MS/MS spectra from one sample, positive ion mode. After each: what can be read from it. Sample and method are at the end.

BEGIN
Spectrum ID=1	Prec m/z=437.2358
129.106 ... 57
145.049 ... 44 (C6H9O4+)
146.084 ... 51
162.065 ... 75
169.175 ... 53
199.072 ... 43
199.097 ... 71 (C10H15O4+)
213.054 ... 63
213.096 ... 47 (C7H17O7+)
213.122 ... 202
227.119 ... 56
240.037 ... 56
254.104 ... 60
296.145 ... 47
297.081 ... 43 (C8H18NaO10+)
324.215 ... 43
338.050 ... 43
343.133 ... 48
360.004 ... 51
437.233 ... 1000 (C18H38NaO10+ (precursor))
END
[M+Na]+ of C18H38O10, probably Nonaethylene glycol, OCCOCCOCCOCCOCCOCCOCCOCCOCCO. Class: Organooxygen compounds. This ion alone may not settle the call. Estimated probability 0.76. Retention 2.9 min.

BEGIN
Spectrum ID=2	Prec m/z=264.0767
103.057 ... 47
107.044 ... 53
118.066 ... 44 (C8H8N+)
139.043 ... 36
140.054 ... 35
144.028 ... 36
144.073 ... 46
160.086 ... 43
177.042 ... 52
184.072 ... 33
189.050 ... 310
190.053 ... 63
191.101 ... 42
215.025 ... 34
218.005 ... 33
218.027 ... 43
218.075 ... 1000 (C13H13ClN+ (loss of CH2O2))
219.056 ... 65 (C13H12ClO+ (loss of CH3NO))
219.078 ... 187
220.069 ... 42
227.069 ... 34
END
[M+H]+ of C14H14ClNO2; best candidate, uncertain: clopirac, Cc1cc(CC(=O)O)c(C)n1-c1ccc(Cl)cc1. Estimated probability 0.52. Retention 3.4 min.
Chance of each structure for C14H14ClNO2 [M+H]+: clopirac, Cc1cc(CC(=O)O)c(C)n1-c1ccc(Cl)cc1: 52%; other: 48%

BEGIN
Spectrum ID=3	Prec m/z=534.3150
103.038 ... 75 (C4H7O3+)
104.098 ... 90
140.069 ... 58 (C7H10NO2+)
142.025 ... 50 (C2H9NO4P+)
145.104 ... 68
161.091 ... 53
171.115 ... 79 (C13H15+)
184.072 ... 1000 (C5H15NO4P+)
195.078 ... 87
214.084 ... 50
225.138 ... 56
225.162 ... 62
227.103 ... 64 (C8H20O5P+)
259.233 ... 52
279.208 ... 60
281.210 ... 54 (C17H29O3+)
291.954 ... 51
294.962 ... 56
381.225 ... 56
413.275 ... 54
437.321 ... 50 (C26H45O5+ (loss of H4NO3P))
438.326 ... 56
439.320 ... 104
440.307 ... 51
457.310 ... 56
462.257 ... 58 (C22H41NO7P+ (loss of C4H8O))
481.261 ... 51
519.299 ... 82
531.346 ... 70
534.314 ... 63 (C26H49NO8P+ (precursor))
END
Ion formula C26H49NO8P+; adduct and structure open. This scan alone may not settle the call. Estimated probability 0.93. Retention 5.1 min.

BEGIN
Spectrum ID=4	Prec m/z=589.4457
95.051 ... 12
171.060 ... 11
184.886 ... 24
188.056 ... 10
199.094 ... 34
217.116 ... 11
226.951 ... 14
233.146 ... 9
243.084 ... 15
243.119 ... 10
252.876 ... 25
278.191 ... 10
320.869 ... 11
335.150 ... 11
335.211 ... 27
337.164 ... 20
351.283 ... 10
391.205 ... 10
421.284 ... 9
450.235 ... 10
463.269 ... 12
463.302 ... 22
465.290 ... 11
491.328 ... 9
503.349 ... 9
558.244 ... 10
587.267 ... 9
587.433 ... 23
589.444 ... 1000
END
Best ion formula, uncertain: C36H61O6+. Retention 8.5 min.

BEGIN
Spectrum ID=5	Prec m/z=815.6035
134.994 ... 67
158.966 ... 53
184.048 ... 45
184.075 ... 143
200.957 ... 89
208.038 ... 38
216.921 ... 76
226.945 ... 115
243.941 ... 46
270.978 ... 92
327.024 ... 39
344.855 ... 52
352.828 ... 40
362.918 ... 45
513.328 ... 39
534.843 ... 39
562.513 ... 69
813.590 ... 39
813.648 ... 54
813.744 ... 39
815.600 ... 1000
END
Best ion formula, uncertain: C48H84N2O6P+. This scan alone may not settle the call. Retention 9.6 min.

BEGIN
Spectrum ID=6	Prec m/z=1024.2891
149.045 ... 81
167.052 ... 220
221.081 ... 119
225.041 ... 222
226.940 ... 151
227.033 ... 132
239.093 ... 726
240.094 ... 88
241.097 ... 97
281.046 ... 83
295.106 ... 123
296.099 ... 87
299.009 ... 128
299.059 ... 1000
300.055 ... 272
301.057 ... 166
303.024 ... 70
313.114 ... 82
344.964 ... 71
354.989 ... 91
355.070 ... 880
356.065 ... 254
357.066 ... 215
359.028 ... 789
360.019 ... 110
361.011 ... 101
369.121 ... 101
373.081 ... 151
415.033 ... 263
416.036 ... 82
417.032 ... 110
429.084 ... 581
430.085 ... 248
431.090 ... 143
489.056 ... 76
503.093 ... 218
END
Reads as siloxane background ion. Estimated probability 0.95. Retention 11.1 min.

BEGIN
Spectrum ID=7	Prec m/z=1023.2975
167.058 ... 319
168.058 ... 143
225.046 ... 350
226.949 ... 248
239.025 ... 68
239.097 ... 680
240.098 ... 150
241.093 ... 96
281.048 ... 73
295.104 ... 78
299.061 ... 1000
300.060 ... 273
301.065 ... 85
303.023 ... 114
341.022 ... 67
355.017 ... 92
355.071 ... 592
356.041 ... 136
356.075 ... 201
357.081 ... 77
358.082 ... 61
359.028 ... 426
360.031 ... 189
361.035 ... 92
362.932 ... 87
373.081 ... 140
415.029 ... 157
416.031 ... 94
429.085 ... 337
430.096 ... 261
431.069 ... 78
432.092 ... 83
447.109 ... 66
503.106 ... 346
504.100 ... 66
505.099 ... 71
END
Reads as siloxane background ion. Estimated probability 0.95. Retention 11.1 min.

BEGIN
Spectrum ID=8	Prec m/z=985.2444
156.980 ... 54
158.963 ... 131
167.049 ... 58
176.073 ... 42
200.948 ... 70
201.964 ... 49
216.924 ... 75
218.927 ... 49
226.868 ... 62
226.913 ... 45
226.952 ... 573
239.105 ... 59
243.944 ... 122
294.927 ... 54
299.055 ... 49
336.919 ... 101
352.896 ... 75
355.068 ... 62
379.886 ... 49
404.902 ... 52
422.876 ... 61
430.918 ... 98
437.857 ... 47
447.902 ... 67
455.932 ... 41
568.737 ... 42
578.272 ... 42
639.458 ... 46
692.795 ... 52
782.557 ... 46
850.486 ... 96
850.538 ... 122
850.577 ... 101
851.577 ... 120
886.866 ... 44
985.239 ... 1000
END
Reads as siloxane background ion. This scan alone may not settle the call. Estimated probability 0.89. Retention 12.2 min.

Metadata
Source given for the study: animalia
Mass spectrometer: maXis
Preparation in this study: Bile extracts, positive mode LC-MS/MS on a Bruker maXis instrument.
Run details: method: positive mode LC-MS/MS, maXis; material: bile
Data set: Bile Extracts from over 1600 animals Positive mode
